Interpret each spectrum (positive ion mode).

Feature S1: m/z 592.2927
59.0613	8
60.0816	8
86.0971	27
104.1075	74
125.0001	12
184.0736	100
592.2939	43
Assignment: Small ions: 104.1075 C5H14NO+, 86.0971 C5H12N+, 60.0816 C3H10N+, 59.0613 C2H7N2+. No confident formula. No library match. Elutes at 221 s.

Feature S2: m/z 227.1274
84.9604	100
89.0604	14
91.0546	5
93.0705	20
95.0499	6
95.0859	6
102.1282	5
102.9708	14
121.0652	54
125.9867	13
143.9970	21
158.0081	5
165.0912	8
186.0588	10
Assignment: Ion formula C12H19O4+; adduct and structure open. Possibly formed in the source. Some main peaks are unassigned, so the spectrum may be mixed. Elutes at 220 s.

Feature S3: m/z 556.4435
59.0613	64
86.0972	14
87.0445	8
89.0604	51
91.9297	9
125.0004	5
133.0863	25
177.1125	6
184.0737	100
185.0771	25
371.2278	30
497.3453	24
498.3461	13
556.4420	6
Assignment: Small ions: 89.0604 C4H9O2+, 87.0445 C4H7O2+, 86.0972 C5H12N+, 59.0613 C2H7N2+. No confident formula. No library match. Elutes at 220 s.

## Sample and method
Sample origin: Homo sapiens
Acquired on: Q-Exactive
Preparation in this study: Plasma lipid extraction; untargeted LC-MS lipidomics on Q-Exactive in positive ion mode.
Clinical group: normal control
Method: positive mode LC-MS, Q-Exactive
Material: plasma
Title: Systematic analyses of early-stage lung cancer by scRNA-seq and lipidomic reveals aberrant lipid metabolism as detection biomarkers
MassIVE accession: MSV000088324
